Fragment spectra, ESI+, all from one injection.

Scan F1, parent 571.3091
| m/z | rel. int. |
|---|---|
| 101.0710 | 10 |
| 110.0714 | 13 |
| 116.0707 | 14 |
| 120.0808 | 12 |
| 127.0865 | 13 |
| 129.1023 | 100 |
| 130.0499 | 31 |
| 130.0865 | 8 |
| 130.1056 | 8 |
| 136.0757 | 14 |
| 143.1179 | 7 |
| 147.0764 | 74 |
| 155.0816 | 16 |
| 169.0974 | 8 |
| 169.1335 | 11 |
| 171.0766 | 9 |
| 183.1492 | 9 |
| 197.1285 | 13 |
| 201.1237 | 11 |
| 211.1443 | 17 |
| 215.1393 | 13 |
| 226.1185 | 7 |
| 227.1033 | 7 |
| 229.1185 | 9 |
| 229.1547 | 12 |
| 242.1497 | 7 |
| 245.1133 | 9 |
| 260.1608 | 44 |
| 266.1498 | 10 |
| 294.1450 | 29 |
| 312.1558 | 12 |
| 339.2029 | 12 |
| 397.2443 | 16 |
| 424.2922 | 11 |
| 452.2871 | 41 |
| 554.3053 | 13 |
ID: Ion C25H43N6O9+, likely [M+H]+ of C25H42N6O9; structure open. Eluted at 2.2 min.
Annotated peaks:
  101.0710 C4H9N2O+
  110.0714 C5H8N3+
  116.0707 C5H10NO2+
  120.0808 C8H10N+
  127.0865 C6H11N2O+
  130.0499 C5H8NO3+
  130.0865 C6H12NO2+
  136.0757 C8H10NO+
  143.1179 C7H15N2O+
  147.0764 C5H11N2O3+
  155.0816 C7H11N2O2+
  169.0974 C8H13N2O2+
  169.1335 C9H17N2O+
  171.0766 C7H11N2O3+
  183.1492 C10H19N2O+
  197.1285 C10H17N2O2+
  201.1237 C9H17N2O3+
  211.1443 C11H19N2O2+
  215.1393 C10H19N2O3+
  226.1185 C10H16N3O3+
  229.1185 C10H17N2O4+
  229.1547 C11H21N2O3+
  242.1497 C11H20N3O3+
  245.1133 C10H17N2O5+
  260.1608 C11H22N3O4+
  266.1498 C13H20N3O3+
  294.1450 C14H20N3O4+
  312.1558 C14H22N3O5+
  554.3053 C25H42N6O8+•

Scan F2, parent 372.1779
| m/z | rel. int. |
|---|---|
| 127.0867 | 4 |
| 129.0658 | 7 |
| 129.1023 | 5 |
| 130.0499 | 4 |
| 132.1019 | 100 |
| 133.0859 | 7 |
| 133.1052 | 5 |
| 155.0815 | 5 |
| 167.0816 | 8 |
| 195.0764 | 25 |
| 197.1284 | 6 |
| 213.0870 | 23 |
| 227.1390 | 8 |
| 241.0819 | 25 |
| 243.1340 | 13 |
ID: Ion C16H26N3O7+, likely [M+H]+ of C16H25N3O7; structure open. Eluted at 2.2 min.
Annotated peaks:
  127.0867 C6H11N2O+
  129.0658 C5H9N2O2+
  130.0499 C5H8NO3+
  132.1019 C6H14NO2+
  133.0859 C6H13O3+
  155.0815 C7H11N2O2+
  167.0816 C8H11N2O2+
  195.0764 C9H11N2O3+ (loss of C7H15NO4)
  197.1284 C10H17N2O2+ (loss of C6H9NO5)
  213.0870 C9H13N2O4+ (loss of C7H13NO3)
  227.1390 C11H19N2O3+ (loss of C5H7NO4)
  241.0819 C10H13N2O5+ (loss of C6H13NO2)
  243.1340 C11H19N2O4+ (loss of C5H7NO3)
Candidates, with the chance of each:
  Glu-Glu-Ile, CCC(C)C(NC(=O)C(CCC(=O)O)NC(=O)C(N)CCC(=O)O)C(=O)O as [M+H-H2O]+ (0.05)
  Glu-Glu-Leu, CC(C)CC(NC(=O)C(CCC(=O)O)NC(=O)C(N)CCC(=O)O)C(=O)O as [M+H-H2O]+ (0.04)
  CCC(C)C(NC(=O)C(CCC(=O)O)NC(=O)C1CCC(=O)N1)C(=O)O as [M+H]+ (in silico) (0.04)
  something else (0.87)

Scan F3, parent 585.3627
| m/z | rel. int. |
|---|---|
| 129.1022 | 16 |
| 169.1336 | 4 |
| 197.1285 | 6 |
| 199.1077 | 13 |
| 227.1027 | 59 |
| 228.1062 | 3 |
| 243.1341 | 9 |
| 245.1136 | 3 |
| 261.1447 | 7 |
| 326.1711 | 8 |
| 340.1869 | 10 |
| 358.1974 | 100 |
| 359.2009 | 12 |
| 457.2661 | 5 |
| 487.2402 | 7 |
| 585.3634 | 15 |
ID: Tentative composition C27H49N6O8+. Eluted at 2.3 min.
Annotated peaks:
  197.1285 C10H17N2O2+
  199.1077 C9H15N2O3+
  227.1027 C10H15N2O4+
  243.1341 C11H19N2O4+
  261.1447 C11H21N2O5+
  326.1711 C15H24N3O5+
  340.1869 C16H26N3O5+
  358.1974 C16H28N3O6+
  457.2661 C21H37N4O7+ (loss of C6H12N2O)
  585.3634 precursor

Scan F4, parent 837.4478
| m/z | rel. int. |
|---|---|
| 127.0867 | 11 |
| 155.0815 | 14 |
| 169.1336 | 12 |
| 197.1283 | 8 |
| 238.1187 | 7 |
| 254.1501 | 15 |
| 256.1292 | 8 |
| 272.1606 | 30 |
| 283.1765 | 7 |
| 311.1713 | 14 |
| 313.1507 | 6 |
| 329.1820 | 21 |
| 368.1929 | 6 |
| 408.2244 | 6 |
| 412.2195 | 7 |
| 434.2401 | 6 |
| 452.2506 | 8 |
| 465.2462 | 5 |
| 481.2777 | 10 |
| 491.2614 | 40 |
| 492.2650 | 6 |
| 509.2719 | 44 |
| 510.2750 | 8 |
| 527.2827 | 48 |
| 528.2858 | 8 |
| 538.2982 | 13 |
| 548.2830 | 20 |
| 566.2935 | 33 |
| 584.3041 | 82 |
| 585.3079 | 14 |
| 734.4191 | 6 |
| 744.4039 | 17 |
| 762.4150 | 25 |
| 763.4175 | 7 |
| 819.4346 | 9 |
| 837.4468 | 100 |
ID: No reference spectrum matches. No formula scored well. Mass differences fit C2H5NO2 to 762.4150. Fragments with one fitting formula: 169.1336 C9H17N2O+, 155.0815 C7H11N2O2+, 127.0867 C6H11N2O+. Eluted at 2.3 min.

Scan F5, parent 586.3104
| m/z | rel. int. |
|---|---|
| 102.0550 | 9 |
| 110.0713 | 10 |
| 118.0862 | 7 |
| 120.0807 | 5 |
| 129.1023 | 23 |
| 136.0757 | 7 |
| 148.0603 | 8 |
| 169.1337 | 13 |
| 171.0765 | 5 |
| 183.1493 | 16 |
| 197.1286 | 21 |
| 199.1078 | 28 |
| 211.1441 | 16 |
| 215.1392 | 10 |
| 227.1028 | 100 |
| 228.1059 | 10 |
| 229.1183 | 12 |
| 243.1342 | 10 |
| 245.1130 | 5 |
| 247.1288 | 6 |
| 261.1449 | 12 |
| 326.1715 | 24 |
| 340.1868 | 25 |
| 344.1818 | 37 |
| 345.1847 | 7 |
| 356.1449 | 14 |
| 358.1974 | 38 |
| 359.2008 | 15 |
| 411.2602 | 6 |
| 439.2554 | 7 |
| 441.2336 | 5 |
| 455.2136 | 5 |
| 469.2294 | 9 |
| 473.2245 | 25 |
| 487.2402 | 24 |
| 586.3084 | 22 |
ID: Ion C26H44N5O10+, likely [M+H]+ of C26H43N5O10; structure open. Eluted at 2.3 min.
Annotated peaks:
  102.0550 C4H8NO2+
  110.0713 C5H8N3+
  118.0862 C5H12NO2+
  120.0807 C8H10N+
  136.0757 C8H10NO+
  148.0603 C5H10NO4+
  169.1337 C9H17N2O+
  171.0765 C7H11N2O3+
  183.1493 C10H19N2O+
  197.1286 C10H17N2O2+
  199.1078 C9H15N2O3+
  211.1441 C11H19N2O2+
  215.1392 C10H19N2O3+
  227.1028 C10H15N2O4+
  229.1183 C10H17N2O4+
  243.1342 C11H19N2O4+
  245.1130 C10H17N2O5+
  247.1288 C10H19N2O5+
  261.1449 C11H21N2O5+
  326.1715 C15H24N3O5+
  340.1868 C16H26N3O5+
  344.1818 C15H26N3O6+
  356.1449 C15H22N3O7+
  358.1974 C16H28N3O6+
  441.2336 C20H33N4O7+ (loss of C6H11NO3)
  455.2136 C20H31N4O8+ (loss of C6H13NO2)
  469.2294 C21H33N4O8+ (loss of C5H11NO2)
  473.2245 C20H33N4O9+ (loss of C6H11NO)
  487.2402 C21H35N4O9+ (loss of C5H9NO)
  586.3084 precursor

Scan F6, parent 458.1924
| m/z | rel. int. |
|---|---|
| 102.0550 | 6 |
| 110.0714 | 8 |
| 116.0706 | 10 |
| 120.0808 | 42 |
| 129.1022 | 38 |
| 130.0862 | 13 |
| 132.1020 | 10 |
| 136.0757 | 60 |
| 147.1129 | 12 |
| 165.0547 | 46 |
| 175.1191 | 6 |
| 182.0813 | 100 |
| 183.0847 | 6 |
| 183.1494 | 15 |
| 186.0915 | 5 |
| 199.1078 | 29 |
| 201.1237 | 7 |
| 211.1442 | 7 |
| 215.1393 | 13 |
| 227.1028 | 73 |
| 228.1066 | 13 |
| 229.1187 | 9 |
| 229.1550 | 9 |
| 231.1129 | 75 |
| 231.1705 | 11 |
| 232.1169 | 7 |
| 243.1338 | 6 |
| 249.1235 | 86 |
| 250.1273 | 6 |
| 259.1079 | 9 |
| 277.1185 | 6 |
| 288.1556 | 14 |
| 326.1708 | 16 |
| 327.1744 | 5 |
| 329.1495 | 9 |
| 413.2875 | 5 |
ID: [M+H]+ of C23H27N3O7; a weak lead is Glu-Phe-Tyr, NC(CCC(=O)O)C(=O)NC(Cc1ccccc1)C(=O)NC(Cc1ccc(O)cc1)C(=O)O or something close to it. Likely class: Polypeptides. Eluted at 2.3 min.
Annotated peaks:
  102.0550 C4H8NO2+
  110.0714 C5H8N3+
  116.0706 C5H10NO2+
  120.0808 C8H10N+
  130.0862 C6H12NO2+
  132.1020 C6H14NO2+
  136.0757 C8H10NO+
  147.1129 C6H15N2O2+
  165.0547 C9H9O3+
  182.0813 C9H12NO3+
  183.1494 C10H19N2O+
  186.0915 C12H12NO+
  199.1078 C9H15N2O3+
  201.1237 C9H17N2O3+
  211.1442 C11H19N2O2+
  215.1393 C10H19N2O3+
  227.1028 C10H15N2O4+
  229.1187 C10H17N2O4+
  229.1550 C11H21N2O3+
  231.1129 C13H15N2O2+
  243.1338 C11H19N2O4+
  249.1235 C13H17N2O3+
  259.1079 C14H15N2O3+ (loss of C9H13NO4)
  277.1185 C14H17N2O4+ (loss of C9H11NO3)
  288.1556 C12H22N3O5+ (loss of C11H6O2)
  326.1708 C15H24N3O5+ (loss of C8H4O2)
  329.1495 C18H21N2O4+ (loss of C5H7NO3)
Candidates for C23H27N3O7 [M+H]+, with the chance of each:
  Glu-Phe-Tyr, NC(CCC(=O)O)C(=O)NC(Cc1ccccc1)C(=O)NC(Cc1ccc(O)cc1)C(=O)O (0.56)
  something else (0.44)

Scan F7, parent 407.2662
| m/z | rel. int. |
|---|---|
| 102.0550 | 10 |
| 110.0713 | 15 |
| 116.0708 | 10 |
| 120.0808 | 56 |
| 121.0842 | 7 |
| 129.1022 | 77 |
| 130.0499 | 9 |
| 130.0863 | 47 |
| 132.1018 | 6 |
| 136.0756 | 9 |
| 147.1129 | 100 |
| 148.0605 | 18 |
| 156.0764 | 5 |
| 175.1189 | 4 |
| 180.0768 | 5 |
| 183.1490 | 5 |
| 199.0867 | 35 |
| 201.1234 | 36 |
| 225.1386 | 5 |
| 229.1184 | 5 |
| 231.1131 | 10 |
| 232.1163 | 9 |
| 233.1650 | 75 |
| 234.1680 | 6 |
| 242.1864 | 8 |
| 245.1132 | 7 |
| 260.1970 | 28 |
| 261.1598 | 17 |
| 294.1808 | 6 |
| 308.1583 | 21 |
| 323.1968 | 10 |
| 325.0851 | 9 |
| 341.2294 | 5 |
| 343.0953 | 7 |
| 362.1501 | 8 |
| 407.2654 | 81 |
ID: Tentative composition C21H35N4O4+. This scan alone may not settle the call. Eluted at 2.3 min.
Annotated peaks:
  102.0550 C4H8NO2+
  110.0713 C5H8N3+
  116.0708 C5H10NO2+
  120.0808 C8H10N+
  130.0499 C5H8NO3+
  130.0863 C6H12NO2+
  132.1018 C6H14NO2+
  136.0756 C8H10NO+
  147.1129 C6H15N2O2+
  148.0605 C5H10NO4+
  156.0764 C6H10N3O2+
  175.1189 C6H15N4O2+
  180.0768 C8H10N3O2+
  183.1490 C10H19N2O+
  199.0867 C12H11N2O+
  201.1234 C9H17N2O3+
  229.1184 C10H17N2O4+ (loss of C11H18N2)
  231.1131 C13H15N2O2+ (loss of C8H20N2O2)
  233.1650 C14H21N2O+ (loss of C7H14N2O3)
  242.1864 C12H24N3O2+ (loss of C9H11NO2)
  260.1970 C12H26N3O3+ (loss of C9H9NO)
  261.1598 C15H21N2O2+ (loss of C6H14N2O2)
  294.1808 C15H24N3O3+ (loss of C6H11NO)
  323.1968 C17H27N2O4+ (loss of C4H8N2)
  407.2654 precursor

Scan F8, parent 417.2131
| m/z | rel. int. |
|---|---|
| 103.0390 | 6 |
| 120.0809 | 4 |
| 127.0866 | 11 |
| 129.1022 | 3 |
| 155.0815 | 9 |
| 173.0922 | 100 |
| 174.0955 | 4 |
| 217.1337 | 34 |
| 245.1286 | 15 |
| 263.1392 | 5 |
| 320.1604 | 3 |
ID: [M+H]+ of C21H28N4O5; a weak lead is O=C(O)CNC(=O)C1CCCN1C(=O)C(Cc1ccccc1)NC(=O)C1CCCN1 or something close to it. Eluted at 2.4 min.
Annotated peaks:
  103.0390 C4H7O3+
  127.0866 C6H11N2O+
  155.0815 C7H11N2O2+
  173.0922 C7H13N2O3+
  217.1337 C13H17N2O+
  245.1286 C14H17N2O2+ (loss of C7H12N2O3)
  263.1392 C14H19N2O3+ (loss of C7H10N2O2)
Candidates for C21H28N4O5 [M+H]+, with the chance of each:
  O=C(O)CNC(=O)C1CCCN1C(=O)C(Cc1ccccc1)NC(=O)C1CCCN1 (0.53)
  something else (0.47)

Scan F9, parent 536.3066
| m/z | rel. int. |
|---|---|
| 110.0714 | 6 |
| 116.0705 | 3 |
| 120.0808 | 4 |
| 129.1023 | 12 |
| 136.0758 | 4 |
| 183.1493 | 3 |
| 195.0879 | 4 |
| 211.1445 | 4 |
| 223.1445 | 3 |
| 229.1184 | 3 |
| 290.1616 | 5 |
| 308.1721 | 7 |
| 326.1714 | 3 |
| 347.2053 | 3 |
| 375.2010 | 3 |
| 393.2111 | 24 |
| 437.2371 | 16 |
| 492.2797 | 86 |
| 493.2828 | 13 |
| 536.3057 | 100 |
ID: Tentative composition C24H43N5NaO7+. Eluted at 2.4 min.
Annotated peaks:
  110.0714 C5H8N3+
  120.0808 C8H10N+
  136.0758 C8H10NO+
  195.0879 C8H11N4O2+
  211.1445 C11H19N2O2+
  290.1616 C14H20N5O2+
  308.1721 C14H22N5O3+
  393.2111 C17H30N4NaO5+ (loss of C7H13NO2)
  437.2371 C19H34N4NaO6+ (loss of C5H9NO)
  492.2797 C22H39N5NaO6+ (loss of C2H4O)
  536.3057 precursor

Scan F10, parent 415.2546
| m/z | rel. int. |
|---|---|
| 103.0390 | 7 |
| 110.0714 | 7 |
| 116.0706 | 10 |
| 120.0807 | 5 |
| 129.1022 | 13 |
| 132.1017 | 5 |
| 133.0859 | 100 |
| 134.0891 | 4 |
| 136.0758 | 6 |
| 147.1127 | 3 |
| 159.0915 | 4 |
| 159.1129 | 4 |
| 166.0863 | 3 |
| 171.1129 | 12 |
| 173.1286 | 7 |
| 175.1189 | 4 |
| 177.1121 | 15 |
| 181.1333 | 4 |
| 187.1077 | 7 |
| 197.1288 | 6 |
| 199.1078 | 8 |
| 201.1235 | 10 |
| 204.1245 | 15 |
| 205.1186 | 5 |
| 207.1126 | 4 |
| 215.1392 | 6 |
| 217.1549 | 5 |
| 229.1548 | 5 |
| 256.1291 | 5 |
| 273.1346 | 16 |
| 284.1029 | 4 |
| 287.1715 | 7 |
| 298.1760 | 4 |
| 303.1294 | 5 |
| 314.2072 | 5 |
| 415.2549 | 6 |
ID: Ion C19H35N4O6+, likely [M+H]+ of C19H34N4O6; structure open. This scan alone may not settle the call. Eluted at 2.4 min.
Annotated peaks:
  103.0390 C4H7O3+
  110.0714 C5H8N3+
  116.0706 C5H10NO2+
  120.0807 C8H10N+
  132.1017 C6H14NO2+
  133.0859 C6H13O3+
  136.0758 C8H10NO+
  159.1129 C7H15N2O2+
  171.1129 C8H15N2O2+
  173.1286 C8H17N2O2+
  175.1189 C6H15N4O2+
  177.1121 C8H17O4+
  187.1077 C8H15N2O3+
  197.1288 C10H17N2O2+
  199.1078 C9H15N2O3+
  201.1235 C9H17N2O3+
  205.1186 C8H17N2O4+
  215.1392 C10H19N2O3+
  217.1549 C10H21N2O3+ (loss of C9H14N2O3)
  229.1548 C11H21N2O3+ (loss of C8H14N2O3)
  256.1291 C11H18N3O4+ (loss of C8H17NO2)
  287.1715 C12H23N4O4+ (loss of C7H12O2)
  298.1760 C14H24N3O4+ (loss of C5H11NO2)
  303.1294 C11H19N4O6+ (loss of C8H16)
  314.2072 C15H28N3O4+ (loss of C4H7NO2)
  415.2549 precursor
Candidates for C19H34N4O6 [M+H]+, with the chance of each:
  CC(C)C(NC(=O)C(NC(=O)C1CCCN1C(=O)C(N)C(C)O)C(C)C)C(=O)O (in silico) (0.13)
  something else (0.87)

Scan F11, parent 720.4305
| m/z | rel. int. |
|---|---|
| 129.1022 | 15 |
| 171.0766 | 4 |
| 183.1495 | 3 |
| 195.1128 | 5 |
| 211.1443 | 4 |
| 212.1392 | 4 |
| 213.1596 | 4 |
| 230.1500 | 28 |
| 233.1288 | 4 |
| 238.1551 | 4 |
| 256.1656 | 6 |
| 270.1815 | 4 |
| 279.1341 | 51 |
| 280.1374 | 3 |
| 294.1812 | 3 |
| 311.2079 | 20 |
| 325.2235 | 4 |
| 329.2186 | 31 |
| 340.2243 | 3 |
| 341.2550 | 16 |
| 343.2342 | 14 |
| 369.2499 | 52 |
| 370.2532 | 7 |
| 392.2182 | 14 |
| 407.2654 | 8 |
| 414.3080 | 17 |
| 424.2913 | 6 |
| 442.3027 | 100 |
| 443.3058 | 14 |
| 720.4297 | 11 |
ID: [M+H]+ of C35H57N7O9; a weak lead is CCC(C)C(NC(=O)C(NC(=O)C(CCCCN)NC(=O)C(N)C(C)O)C(C)C)C(=O)N1CCCC1C(=O)NC(Cc1ccc(O)cc1)C(=O)O or something close to it. Eluted at 2.4 min.
Annotated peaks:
  171.0766 C7H11N2O3+
  195.1128 C10H15N2O2+
  211.1443 C11H19N2O2+
  212.1392 C10H18N3O2+
  230.1500 C10H20N3O3+
  238.1551 C12H20N3O2+
  256.1656 C12H22N3O3+
  279.1341 C14H19N2O4+
  329.2186 C15H29N4O4+
  341.2550 C17H33N4O3+
  343.2342 C16H31N4O4+
  414.3080 C20H40N5O4+
  720.4297 precursor

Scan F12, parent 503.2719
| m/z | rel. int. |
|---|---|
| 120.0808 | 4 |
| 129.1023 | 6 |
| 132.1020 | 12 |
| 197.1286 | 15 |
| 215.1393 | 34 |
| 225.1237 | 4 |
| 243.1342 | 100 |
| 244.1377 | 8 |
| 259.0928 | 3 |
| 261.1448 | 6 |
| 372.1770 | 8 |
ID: [M+H]+ of C22H38N4O9; a weak lead is CC(C)CC(N)C(=O)NC(CCC(=O)O)C(=O)NC(CCC(=O)O)C(=O)NC(CC(C)C)C(=O)O or something close to it. Likely class: Polypeptides. Eluted at 2.4 min.
Annotated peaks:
  132.1020 C6H14NO2+
  197.1286 C10H17N2O2+
  215.1393 C10H19N2O3+
  243.1342 C11H19N2O4+
  261.1448 C11H21N2O5+
  372.1770 C16H26N3O7+ (loss of C6H13NO2)
Candidates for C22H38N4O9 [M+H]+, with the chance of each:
  CC(C)CC(N)C(=O)NC(CCC(=O)O)C(=O)NC(CCC(=O)O)C(=O)NC(CC(C)C)C(=O)O (0.16)
  something else (0.84)

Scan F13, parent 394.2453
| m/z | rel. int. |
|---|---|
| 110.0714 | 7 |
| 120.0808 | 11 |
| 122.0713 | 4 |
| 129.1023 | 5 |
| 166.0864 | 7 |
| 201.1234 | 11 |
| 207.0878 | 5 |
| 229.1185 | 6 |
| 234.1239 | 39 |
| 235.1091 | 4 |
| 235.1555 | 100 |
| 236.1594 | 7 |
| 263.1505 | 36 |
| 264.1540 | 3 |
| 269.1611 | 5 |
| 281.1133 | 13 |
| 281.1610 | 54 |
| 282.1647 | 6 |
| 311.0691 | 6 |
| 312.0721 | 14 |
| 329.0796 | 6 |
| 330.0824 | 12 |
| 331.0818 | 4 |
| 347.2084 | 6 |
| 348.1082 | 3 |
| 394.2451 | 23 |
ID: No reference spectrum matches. Ranked ion formulas (unconfirmed): C19H32N5O4+ 0.84. The first would be C19H31N5O4 as [M+H]+. Assuming C19H32N5O4+: assigned ions: 347.2084 C18H27N4O3+, 281.1610 C13H21N4O3+, 269.1611 C12H21N4O3+, 263.1505 C13H19N4O2+, 235.1555 C12H19N4O+, 234.1239 C12H16N3O2+, 229.1185 C10H17N2O4+, 207.0878 C9H11N4O2+, 201.1234 C9H17N2O3+, 166.0864 C9H12NO2+, 120.0808 C8H10N+, 110.0714 C5H8N3+. Eluted at 2.4 min.

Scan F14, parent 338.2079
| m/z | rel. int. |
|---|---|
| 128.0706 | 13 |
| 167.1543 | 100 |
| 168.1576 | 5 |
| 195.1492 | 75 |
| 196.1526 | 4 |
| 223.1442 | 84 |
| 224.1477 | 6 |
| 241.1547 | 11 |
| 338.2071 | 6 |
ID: Ion C17H28N3O4+, likely [M+H]+ of C17H27N3O4; structure open. Likely class: Carboxylic acids and derivatives. Eluted at 2.5 min.
Annotated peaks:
  128.0706 C6H10NO2+
  167.1543 C10H19N2+ (loss of C7H9NO4)
  195.1492 C11H19N2O+ (loss of C6H9NO3)
  223.1442 C12H19N2O2+ (loss of C5H9NO2)
  241.1547 C12H21N2O3+ (loss of C5H7NO)
  338.2071 precursor

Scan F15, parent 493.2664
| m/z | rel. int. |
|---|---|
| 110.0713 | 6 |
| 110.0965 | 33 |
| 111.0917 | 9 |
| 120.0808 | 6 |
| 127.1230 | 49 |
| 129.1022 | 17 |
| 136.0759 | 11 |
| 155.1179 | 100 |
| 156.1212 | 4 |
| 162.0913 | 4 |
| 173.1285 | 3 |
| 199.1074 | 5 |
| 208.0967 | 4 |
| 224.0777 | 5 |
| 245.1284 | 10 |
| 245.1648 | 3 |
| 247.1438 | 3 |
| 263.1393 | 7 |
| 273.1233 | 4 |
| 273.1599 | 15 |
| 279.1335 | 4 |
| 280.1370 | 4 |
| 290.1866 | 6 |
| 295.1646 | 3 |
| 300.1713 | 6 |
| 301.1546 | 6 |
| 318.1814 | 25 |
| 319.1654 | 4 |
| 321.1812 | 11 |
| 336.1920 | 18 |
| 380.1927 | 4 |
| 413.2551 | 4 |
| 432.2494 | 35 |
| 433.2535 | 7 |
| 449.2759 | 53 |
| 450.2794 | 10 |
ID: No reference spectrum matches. Ranked ion formulas (unconfirmed): C24H37N4O7+ 0.17. Mass differences fit CO2 to 449.2759. Fragments with one fitting formula: 155.1179 C8H15N2O+, 136.0759 C8H10NO+, 127.1230 C7H15N2+, 120.0808 C8H10N+, 111.0917 C6H11N2+, 110.0965 C7H12N+, 110.0713 C5H8N3+. Eluted at 2.5 min.

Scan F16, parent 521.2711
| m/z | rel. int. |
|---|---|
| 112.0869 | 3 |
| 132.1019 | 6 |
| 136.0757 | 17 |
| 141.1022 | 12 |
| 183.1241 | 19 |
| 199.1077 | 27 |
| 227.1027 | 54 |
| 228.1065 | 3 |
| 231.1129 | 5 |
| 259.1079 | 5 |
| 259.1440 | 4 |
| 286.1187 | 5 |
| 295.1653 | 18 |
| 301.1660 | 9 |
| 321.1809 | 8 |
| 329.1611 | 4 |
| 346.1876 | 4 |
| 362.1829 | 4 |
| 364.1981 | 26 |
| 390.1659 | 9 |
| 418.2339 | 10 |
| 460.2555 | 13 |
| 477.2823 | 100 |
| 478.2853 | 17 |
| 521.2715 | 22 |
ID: Tentative composition C24H37N6O7+. Eluted at 2.5 min.
Annotated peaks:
  132.1019 C6H14NO2+
  136.0757 C8H10NO+
  141.1022 C7H13N2O+
  183.1241 C8H15N4O+
  199.1077 C9H15N2O3+
  227.1027 C10H15N2O4+
  231.1129 C13H15N2O2+
  259.1079 C14H15N2O3+
  259.1440 C15H19N2O2+
  286.1187 C15H16N3O3+
  295.1653 C15H23N2O4+
  321.1809 C17H25N2O4+
  362.1829 C17H24N5O4+ (loss of C7H13NO3)
  364.1981 C17H26N5O4+ (loss of C7H11NO3)
  390.1659 C19H24N3O6+ (loss of C5H13N3O)
  418.2339 C22H32N3O5+ (loss of C2H5N3O2)
  460.2555 C23H34N5O5+ (loss of CH3NO2)
  477.2823 C23H37N6O5+ (loss of CO2)
  521.2715 precursor

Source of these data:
Organism or sample type: Variovorax sp. PDC80
Mass spectrometer: Q Exactive
Sample: method: C18 reverse phase, positive mode, Q Exactive; medium: R2A; strain: Variovorax sp. PDC80; material: culture supernatant; extract: methanol-water (1:1)
Data set: Populus trees 153 microbial isolates
MassIVE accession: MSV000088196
